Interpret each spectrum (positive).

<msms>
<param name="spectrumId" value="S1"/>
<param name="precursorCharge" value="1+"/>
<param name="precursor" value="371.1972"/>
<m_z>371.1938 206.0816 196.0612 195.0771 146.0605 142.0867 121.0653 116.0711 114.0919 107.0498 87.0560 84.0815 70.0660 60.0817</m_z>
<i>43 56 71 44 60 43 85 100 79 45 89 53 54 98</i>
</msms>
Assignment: Likely formula C21H27N2O4 ([M]+, ion C21H27N2O4+). A better scan would help confirm this. (p = 0.77). RT = 553 s.
Assigned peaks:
  206.0816: C11H12NO3+
  196.0612: C9H10NO4+
  195.0771: C9H11N2O3+
  146.0605: C9H8NO+
  142.0867: C7H12NO2+
  121.0653: C8H9O+
  116.0711: C5H10NO2+
  114.0919: C6H12NO+
  107.0498: C7H7O+
  87.0560: C3H7N2O+
  84.0815: C5H10N+
  70.0660: C4H8N+
  60.0817: C3H10N+
Chance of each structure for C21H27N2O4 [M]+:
  C[N+](C)(C)C(Cc1ccc(O)cc1)C(=O)NC(Cc1ccccc1)C(=O)O (in silico), p=18%
  other, p=82%

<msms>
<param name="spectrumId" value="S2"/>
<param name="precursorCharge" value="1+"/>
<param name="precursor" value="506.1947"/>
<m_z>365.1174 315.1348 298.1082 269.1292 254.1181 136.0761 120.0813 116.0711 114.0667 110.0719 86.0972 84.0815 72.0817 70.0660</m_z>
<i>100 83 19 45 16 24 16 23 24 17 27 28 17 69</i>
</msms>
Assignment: Likely formula C27H27N3O7 ([M+H]+, ion C27H28N3O7+). A better scan would help confirm this. (p = 0.78). RT = 555 s.
Assigned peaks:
  365.1174: C25H17O3+
  315.1348: C17H19N2O4+
  298.1082: C17H16NO4+
  269.1292: C16H17N2O2+
  254.1181: C16H16NO2+
  136.0761: C8H10NO+
  120.0813: C8H10N+
  116.0711: C5H10NO2+
  114.0667: C4H8N3O+
  110.0719: C5H8N3+
  86.0972: C5H12N+
  84.0815: C5H10N+
  72.0817: C4H10N+
  70.0660: C4H8N+

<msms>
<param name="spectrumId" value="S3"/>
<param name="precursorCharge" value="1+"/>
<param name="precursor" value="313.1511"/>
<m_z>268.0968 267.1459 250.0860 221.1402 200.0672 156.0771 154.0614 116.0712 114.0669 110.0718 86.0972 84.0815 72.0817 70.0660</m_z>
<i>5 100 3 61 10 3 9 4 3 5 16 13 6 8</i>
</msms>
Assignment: Best ion formula, uncertain: C13H21N4O5+. Class: Carboxylic acids and derivatives. (p = 0.68). RT = 558 s.
Assigned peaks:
  267.1459: C12H19N4O3+ loss of CH2O2
  200.0672: C7H10N3O4+
  154.0614: C6H8N3O2+
  116.0712: C5H10NO2+
  110.0718: C5H8N3+
  86.0972: C5H12N+
  84.0815: C5H10N+
  72.0817: C4H10N+
  70.0660: C4H8N+

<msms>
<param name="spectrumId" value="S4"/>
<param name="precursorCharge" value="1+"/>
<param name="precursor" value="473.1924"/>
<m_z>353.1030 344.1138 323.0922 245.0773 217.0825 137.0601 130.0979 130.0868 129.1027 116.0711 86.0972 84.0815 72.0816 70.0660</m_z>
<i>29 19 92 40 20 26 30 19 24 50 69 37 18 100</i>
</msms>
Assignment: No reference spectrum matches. Formula: undetermined. By mass alone: 130.0979 C5H12N3O+, 116.0711 C5H10NO2+, 86.0972 C5H12N+, 84.0815 C5H10N+, 72.0816 C4H10N+, 70.0660 C4H8N+. RT = 562 s

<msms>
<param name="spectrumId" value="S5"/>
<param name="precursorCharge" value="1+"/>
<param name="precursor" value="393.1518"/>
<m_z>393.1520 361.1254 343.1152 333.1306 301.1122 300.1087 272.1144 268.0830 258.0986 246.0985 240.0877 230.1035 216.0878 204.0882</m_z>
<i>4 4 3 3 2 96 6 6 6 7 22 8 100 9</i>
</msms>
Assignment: [M+H]+ of C16H20N6O6; best candidate, uncertain: COC(=O)NC(C(=O)OC)C(O)Cc1c(C)nc2n(C)c3nc[nH]c3c(=O)n12. Class: Carboxylic acids and derivatives. (p = 0.67). RT = 560 s.
Assigned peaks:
  393.1520: precursor
  300.1087: C11H16N4O6+•
  240.0877: C11H14NO5+
  216.0878: C9H14NO5+
Chance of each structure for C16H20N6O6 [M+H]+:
  COC(=O)NC(C(=O)OC)C(O)Cc1c(C)nc2n(C)c3nc[nH]c3c(=O)n12, p=67%
  COC(=O)NC(CC(O)c1c(C)nc2n(C)c3nc[nH]c3c(=O)n12)C(=O)OC (in silico), p=3%
  other, p=30%

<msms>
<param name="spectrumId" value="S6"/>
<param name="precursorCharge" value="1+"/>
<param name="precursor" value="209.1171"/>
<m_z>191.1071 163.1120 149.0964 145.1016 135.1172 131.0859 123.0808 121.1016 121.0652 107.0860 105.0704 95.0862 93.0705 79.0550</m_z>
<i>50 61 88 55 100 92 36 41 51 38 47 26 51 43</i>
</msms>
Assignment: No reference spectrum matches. Formula: undetermined. Neutral losses: CH2O2 to 163.1120, C2H4O2 to 149.0964, CH2O2 + H2O to 145.1016, C2H2O3 to 135.1172. By mass alone: 145.1016 C11H13+, 135.1172 C10H15+, 131.0859 C10H11+, 121.1016 C9H13+, 107.0860 C8H11+, 105.0704 C8H9+, 95.0862 C7H11+, 93.0705 C7H9+, 79.0550 C6H7+. RT = 560 s

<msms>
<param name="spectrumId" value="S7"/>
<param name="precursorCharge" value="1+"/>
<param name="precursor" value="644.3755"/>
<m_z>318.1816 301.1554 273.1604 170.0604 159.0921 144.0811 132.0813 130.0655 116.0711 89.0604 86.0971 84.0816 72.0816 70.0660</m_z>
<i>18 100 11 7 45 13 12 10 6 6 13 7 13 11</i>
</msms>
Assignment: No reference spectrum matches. Formula: undetermined. By mass alone: 159.0921 C10H11N2+, 144.0811 C10H10N+, 132.0813 C9H10N+, 130.0655 C9H8N+, 116.0711 C5H10NO2+, 89.0604 C4H9O2+, 86.0971 C5H12N+, 84.0816 C5H10N+, 72.0816 C4H10N+, 70.0660 C4H8N+. RT = 560 s

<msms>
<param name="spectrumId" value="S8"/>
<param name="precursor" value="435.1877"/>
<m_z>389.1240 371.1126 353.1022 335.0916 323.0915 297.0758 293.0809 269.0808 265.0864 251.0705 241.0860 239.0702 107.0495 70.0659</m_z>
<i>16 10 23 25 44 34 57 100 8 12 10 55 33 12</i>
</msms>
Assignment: Likely formula C20H26N4O7 ([M+H]+, ion C20H27N4O7+). A better scan would help confirm this. (p = 0.73). RT = 557 s.
Assigned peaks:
  389.1240: C18H19N3O7+•
  353.1022: C18H15N3O5+•
  335.0916: C18H13N3O4+•
  297.0758: C17H13O5+
  293.0809: C18H13O4+
  265.0864: C17H13O3+
  107.0495: C7H7O+
  70.0659: C4H8N+
Chance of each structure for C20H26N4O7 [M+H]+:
  NC(CC(=O)O)C(=O)NCC(=O)NC(Cc1ccccc1)C(=O)N1CCCC1C(=O)O (in silico), p=13%
  other, p=87%

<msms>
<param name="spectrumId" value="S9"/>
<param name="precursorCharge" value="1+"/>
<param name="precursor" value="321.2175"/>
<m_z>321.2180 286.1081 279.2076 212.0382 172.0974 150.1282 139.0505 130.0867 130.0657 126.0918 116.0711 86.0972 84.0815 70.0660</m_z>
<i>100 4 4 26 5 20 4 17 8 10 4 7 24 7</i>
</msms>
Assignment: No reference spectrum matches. Formula: undetermined. Neutral losses: C2H2O to 279.2076. By mass alone: 150.1282 C10H16N+, 139.0505 C6H7N2O2+, 130.0657 C9H8N+, 116.0711 C5H10NO2+, 86.0972 C5H12N+, 84.0815 C5H10N+, 70.0660 C4H8N+. RT = 555 s

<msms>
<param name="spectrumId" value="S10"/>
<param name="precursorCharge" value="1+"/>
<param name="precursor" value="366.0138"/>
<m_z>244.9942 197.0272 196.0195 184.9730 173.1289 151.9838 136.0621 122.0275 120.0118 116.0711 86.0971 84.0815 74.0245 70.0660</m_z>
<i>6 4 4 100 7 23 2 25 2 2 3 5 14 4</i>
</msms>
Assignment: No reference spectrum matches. Ranked ion formulas (unconfirmed): C15H13ClN3O2S2+, score 0.80. Assuming C15H13ClN3O2S2+: assigned ions: 244.9942 C12H6ClN2S+, 184.9730 C7H5O2S2+, 151.9838 C3H6NO2S2+, 122.0275 C3H8NO2S+, 74.0245 C2H4NO2+. RT = 562 s

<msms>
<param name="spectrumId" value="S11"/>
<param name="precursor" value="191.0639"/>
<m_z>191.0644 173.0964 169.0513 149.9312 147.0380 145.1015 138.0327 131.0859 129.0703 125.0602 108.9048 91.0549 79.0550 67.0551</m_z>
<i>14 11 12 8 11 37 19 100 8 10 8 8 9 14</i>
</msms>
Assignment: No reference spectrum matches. Formula: undetermined. By mass alone: 131.0859 C10H11+, 129.0703 C10H9+, 91.0549 C7H7+, 79.0550 C6H7+. RT = 560 s

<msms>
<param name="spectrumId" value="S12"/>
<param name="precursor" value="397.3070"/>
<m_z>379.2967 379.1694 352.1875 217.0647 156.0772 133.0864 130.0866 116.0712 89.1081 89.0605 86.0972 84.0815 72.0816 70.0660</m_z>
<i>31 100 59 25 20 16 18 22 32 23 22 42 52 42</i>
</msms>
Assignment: Likely formula C22H40N2O4 ([M+H]+, ion C22H41N2O4+). (p = 0.79). RT = 558 s.
Assigned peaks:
  379.2967: C22H39N2O3+ loss of H2O
  130.0866: C6H12NO2+
  116.0712: C5H10NO2+
  89.1081: C4H13N2+
  86.0972: C5H12N+
  84.0815: C5H10N+
  72.0816: C4H10N+
  70.0660: C4H8N+

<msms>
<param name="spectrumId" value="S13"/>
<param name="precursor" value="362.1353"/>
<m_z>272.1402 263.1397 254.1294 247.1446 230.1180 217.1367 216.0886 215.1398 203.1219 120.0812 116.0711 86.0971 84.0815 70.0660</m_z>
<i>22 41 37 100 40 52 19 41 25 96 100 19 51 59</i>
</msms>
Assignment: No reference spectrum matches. Ranked ion formulas (unconfirmed): C17H20N3O6+, score 0.84. If right, neutral C17H19N3O6, [M+H]+. Assuming C17H20N3O6+: main product ions: 272.1402 C15H18N3O2+, 263.1397 C14H19N2O3+, 254.1294 C15H16N3O+, 247.1446 C14H19N2O2+, 230.1180 C14H16NO2+, 216.0886 C9H14NO5+, 120.0812 C8H10N+, 116.0711 C5H10NO2+, 86.0971 C5H12N+, 84.0815 C5H10N+, 70.0660 C4H8N+. RT = 554 s

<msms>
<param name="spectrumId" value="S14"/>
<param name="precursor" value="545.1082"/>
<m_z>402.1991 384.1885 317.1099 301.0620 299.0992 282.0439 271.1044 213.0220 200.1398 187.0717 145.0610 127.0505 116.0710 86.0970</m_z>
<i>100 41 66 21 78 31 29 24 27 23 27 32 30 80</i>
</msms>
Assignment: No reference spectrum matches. Formula: undetermined. By mass alone: 145.0610 C5H9N2O3+, 127.0505 C5H7N2O2+, 116.0710 C5H10NO2+, 86.0970 C5H12N+. RT = 555 s

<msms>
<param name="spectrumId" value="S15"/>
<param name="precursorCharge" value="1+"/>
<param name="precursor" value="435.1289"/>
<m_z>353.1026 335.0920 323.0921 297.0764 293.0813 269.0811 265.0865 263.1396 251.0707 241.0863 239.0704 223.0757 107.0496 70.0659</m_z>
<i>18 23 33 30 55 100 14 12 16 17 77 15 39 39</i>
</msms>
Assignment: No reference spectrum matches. Formula: undetermined. By mass alone: 70.0659 C4H8N+. RT = 556 s

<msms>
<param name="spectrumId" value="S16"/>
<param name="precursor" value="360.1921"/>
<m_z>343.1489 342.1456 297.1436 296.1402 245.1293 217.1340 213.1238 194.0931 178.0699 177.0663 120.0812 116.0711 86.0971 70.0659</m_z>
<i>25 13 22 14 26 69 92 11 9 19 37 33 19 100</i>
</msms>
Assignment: Tentatively Phe-Pro-Pro, NC(Cc1ccccc1)C(=O)N1CCCC1C(=O)N1CCCC1C(=O)O or a related isomer (C19H25N3O4, [M+H]+). Class: Polypeptides. (p = 0.50). RT = 556 s.
Assigned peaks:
  296.1402: C17H18N3O2+ loss of C2H8O2
  245.1293: C14H17N2O2+
  217.1340: C13H17N2O+
  213.1238: C10H17N2O3+
  194.0931: C9H12N3O2+
  177.0663: C9H9N2O2+
  120.0812: C8H10N+
  116.0711: C5H10NO2+
  86.0971: C5H12N+
  70.0659: C4H8N+
Chance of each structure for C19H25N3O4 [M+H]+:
  Phe-Pro-Pro, NC(Cc1ccccc1)C(=O)N1CCCC1C(=O)N1CCCC1C(=O)O, p=49%
  Pro-Phe-Pro, O=C(NC(Cc1ccccc1)C(=O)N1CCCC1C(=O)O)C1CCCN1, p=8%
  other, p=43%

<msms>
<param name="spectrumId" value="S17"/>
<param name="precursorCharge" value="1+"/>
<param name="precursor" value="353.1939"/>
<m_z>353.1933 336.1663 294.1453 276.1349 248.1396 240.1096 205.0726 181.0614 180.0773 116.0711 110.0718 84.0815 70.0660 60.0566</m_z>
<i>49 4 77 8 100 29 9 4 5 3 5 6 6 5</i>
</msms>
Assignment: Best ion formula, uncertain: C15H25N6O4+. (p = 0.63). RT = 553 s.
Assigned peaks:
  353.1933: precursor
  294.1453: C14H20N3O4+ loss of CH5N3
  276.1349: C14H18N3O3+ loss of CH7N3O
  248.1396: C13H18N3O2+
  240.1096: C9H14N5O3+
  205.0726: C9H9N4O2+
  181.0614: C8H9N2O3+
  180.0773: C8H10N3O2+
  110.0718: C5H8N3+
  84.0815: C5H10N+
  70.0660: C4H8N+

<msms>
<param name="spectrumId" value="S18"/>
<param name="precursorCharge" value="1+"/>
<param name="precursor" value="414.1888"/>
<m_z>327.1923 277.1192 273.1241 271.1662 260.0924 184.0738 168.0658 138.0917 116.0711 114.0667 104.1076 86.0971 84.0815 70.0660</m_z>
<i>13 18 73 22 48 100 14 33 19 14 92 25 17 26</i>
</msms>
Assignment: A weak lead: LPC 8:1;O2, C16H32NO9P, [M+H]+. (p = 0.78). RT = 560 s.
Assigned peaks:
  184.0738: C5H15NO4P+
  168.0658: C8H10NO3+
  138.0917: C8H12NO+
  116.0711: C5H10NO2+
  104.1076: C5H14NO+
  86.0971: C5H12N+
  84.0815: C5H10N+
  70.0660: C4H8N+

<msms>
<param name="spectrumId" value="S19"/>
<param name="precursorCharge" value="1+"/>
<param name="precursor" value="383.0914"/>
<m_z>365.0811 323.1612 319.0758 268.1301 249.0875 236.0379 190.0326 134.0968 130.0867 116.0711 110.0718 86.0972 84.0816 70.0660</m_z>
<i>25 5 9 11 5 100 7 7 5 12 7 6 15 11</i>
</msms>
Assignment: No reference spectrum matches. Formula: undetermined. Neutral losses: H2O to 365.0811. By mass alone: 134.0968 C9H12N+, 116.0711 C5H10NO2+, 86.0972 C5H12N+, 84.0816 C5H10N+, 70.0660 C4H8N+. RT = 553 s

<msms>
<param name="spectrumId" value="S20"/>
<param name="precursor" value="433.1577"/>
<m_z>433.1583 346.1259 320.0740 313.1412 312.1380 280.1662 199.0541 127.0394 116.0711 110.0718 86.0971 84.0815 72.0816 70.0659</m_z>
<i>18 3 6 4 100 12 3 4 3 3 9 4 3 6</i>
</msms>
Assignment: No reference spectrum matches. Formula: undetermined. By mass alone: 86.0971 C5H12N+, 70.0659 C4H8N+. RT = 556 s

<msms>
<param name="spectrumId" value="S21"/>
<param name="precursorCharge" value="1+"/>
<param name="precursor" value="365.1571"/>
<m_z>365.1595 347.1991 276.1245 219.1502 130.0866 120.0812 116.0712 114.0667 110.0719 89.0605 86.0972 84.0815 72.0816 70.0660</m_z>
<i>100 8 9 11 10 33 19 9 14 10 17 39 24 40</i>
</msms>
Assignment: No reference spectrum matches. Ranked ion formulas (unconfirmed): C15H21N6O5+, score 0.23. By mass alone: 120.0812 C8H10N+, 116.0712 C5H10NO2+, 114.0667 C4H8N3O+, 89.0605 C4H9O2+, 86.0972 C5H12N+, 84.0815 C5H10N+, 72.0816 C4H10N+, 70.0660 C4H8N+. RT = 559 s

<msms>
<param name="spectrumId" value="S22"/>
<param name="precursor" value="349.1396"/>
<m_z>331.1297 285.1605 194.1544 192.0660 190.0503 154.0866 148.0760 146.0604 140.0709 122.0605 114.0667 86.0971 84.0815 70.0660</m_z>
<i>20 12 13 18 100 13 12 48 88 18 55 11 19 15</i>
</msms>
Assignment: Likely formula C17H20N2O6 ([M+H]+, ion C17H21N2O6+). (p = 0.81). RT = 563 s.
Assigned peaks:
  331.1297: C17H19N2O5+ loss of H2O
  192.0660: C10H10NO3+
  190.0503: C10H8NO3+
  154.0866: C8H12NO2+
  148.0760: C9H10NO+
  146.0604: C9H8NO+
  140.0709: C7H10NO2+
  122.0605: C7H8NO+
  86.0971: C5H12N+
  84.0815: C5H10N+
  70.0660: C4H8N+

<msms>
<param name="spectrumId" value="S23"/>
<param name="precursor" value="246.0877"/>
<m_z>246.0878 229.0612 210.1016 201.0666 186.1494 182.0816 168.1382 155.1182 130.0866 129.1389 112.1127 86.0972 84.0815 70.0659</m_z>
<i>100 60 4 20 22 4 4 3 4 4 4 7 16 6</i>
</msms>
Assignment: Best ion formula, uncertain: C12H12N3O3+. (p = 0.79). RT = 554 s.
Assigned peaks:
  246.0878: precursor
  229.0612: C12H9N2O3+ loss of NH3
  201.0666: C11H9N2O2+ loss of CH3NO
  70.0659: C4H8N+

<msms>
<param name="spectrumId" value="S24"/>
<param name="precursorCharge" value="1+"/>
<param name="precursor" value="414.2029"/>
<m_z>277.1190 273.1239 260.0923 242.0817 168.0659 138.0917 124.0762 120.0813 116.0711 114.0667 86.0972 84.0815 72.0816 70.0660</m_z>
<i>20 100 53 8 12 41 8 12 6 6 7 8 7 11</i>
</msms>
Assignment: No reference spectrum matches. Ranked ion formulas (unconfirmed): C22H28N3O5+, score 0.49. By mass alone: 120.0813 C8H10N+, 116.0711 C5H10NO2+, 114.0667 C4H8N3O+, 86.0972 C5H12N+, 84.0815 C5H10N+, 72.0816 C4H10N+, 70.0660 C4H8N+. RT = 554 s

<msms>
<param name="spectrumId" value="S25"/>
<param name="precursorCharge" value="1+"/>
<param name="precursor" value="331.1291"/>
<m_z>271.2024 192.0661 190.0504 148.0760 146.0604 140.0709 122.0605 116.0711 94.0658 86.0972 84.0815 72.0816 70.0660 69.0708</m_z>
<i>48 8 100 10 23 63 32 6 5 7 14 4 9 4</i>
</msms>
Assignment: Best ion formula, uncertain: C17H19N2O5+. (p = 0.50). RT = 561 s.
Assigned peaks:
  192.0661: C10H10NO3+
  190.0504: C10H8NO3+
  148.0760: C9H10NO+
  146.0604: C9H8NO+
  140.0709: C7H10NO2+
  122.0605: C7H8NO+
  116.0711: C5H10NO2+
  94.0658: C6H8N+
  86.0972: C5H12N+
  84.0815: C5H10N+
  72.0816: C4H10N+
  70.0660: C4H8N+
  69.0708: C5H9+

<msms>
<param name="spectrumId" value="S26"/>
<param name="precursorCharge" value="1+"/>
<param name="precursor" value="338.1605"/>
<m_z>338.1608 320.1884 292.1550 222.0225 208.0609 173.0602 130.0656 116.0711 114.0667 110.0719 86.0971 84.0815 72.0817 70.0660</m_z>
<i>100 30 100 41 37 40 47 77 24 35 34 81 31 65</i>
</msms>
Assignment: Likely formula C17H23NO6 ([M+H]+, ion C17H24NO6+). (p = 0.85). RT = 555 s.
Assigned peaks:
  338.1608: precursor
  292.1550: C16H22NO4+ loss of CH2O2
  208.0609: C10H10NO4+
  173.0602: C11H9O2+
  130.0656: C9H8N+
  116.0711: C5H10NO2+
  86.0971: C5H12N+
  84.0815: C5H10N+
  72.0817: C4H10N+
  70.0660: C4H8N+

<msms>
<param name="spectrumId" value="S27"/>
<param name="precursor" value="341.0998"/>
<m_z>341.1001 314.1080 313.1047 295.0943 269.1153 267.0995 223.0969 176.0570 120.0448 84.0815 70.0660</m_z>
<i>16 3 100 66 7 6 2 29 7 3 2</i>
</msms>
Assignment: [M+H]+ of C15H12N6O4; best candidate, uncertain: Nc1nc2ncc(CN(C=O)c3ccc(C(=O)O)cc3)nc2c(=O)[nH]1. (p = 0.55). RT = 553 s.
Assigned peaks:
  341.1001: precursor
  313.1047: C14H13N6O3+ loss of CO
  295.0943: C14H11N6O2+ loss of CH2O2
  269.1153: C13H13N6O+ loss of C2O3
  267.0995: C13H11N6O+ loss of C2H2O3
  176.0570: C7H6N5O+
  120.0448: C7H6NO+
Chance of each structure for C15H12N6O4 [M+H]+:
  Nc1nc2ncc(CN(C=O)c3ccc(C(=O)O)cc3)nc2c(=O)[nH]1, p=55%
  Nc1nc2ncc(CNc3ccc(C(=O)C(=O)O)cc3)nc2c(=O)[nH]1, p=5%
  other, p=40%

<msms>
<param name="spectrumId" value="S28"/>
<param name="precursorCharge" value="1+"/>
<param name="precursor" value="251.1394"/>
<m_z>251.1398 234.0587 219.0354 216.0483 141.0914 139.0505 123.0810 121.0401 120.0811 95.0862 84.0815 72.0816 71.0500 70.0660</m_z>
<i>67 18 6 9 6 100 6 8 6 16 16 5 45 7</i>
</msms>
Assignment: Likely formula C13H18N2O3 ([M+H]+, ion C13H19N2O3+). (p = 0.79). RT = 558 s.
Assigned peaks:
  251.1398: precursor
  141.0914: C8H13O2+
  139.0505: C6H7N2O2+
  123.0810: C8H11O+
  121.0401: C6H5N2O+
  120.0811: C8H10N+
  95.0862: C7H11+
  84.0815: C5H10N+
  72.0816: C4H10N+
  71.0500: C4H7O+
  70.0660: C4H8N+
Chance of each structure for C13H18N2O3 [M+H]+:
  Heptabarb, CCC1(C2=CCCCCC2)C(=O)NC(=O)NC1=O, p=10%
  other, p=90%

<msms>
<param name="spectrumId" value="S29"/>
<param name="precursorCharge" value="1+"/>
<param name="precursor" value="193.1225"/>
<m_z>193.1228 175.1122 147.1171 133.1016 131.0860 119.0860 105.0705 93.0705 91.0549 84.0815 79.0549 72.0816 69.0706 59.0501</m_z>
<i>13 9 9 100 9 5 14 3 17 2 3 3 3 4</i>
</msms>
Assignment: Likely Jasmonic acid, CCC=CCC1C(=O)CCC1CC(=O)O (C12H18O3, [M+H-H2O]+). (p = 0.74). RT = 557 s.
Assigned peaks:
  193.1228: precursor
  175.1122: C12H15O+ loss of H2O
  147.1171: C11H15+ loss of CH2O2
  133.1016: C10H13+ loss of C2H4O2
  131.0860: C10H11+ loss of C2H6O2
  119.0860: C9H11+ loss of C3H6O2
  105.0705: C8H9+ loss of C4H8O2
  91.0549: C7H7+
  59.0501: C3H7O+
Chance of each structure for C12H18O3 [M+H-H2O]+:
  Jasmonic acid, CCC=CCC1C(=O)CCC1CC(=O)O, p=74%
  other, p=26%

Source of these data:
Sample origin: Mus musculus
Mass spectrometer: Q-Exactive
Study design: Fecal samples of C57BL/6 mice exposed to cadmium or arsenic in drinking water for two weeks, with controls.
Sample metadata: medium: drinking water; time: 2 weeks exposure; material: feces; method: nanoLC Q-Exactive positive DDA; strain: C57BL/6
Study: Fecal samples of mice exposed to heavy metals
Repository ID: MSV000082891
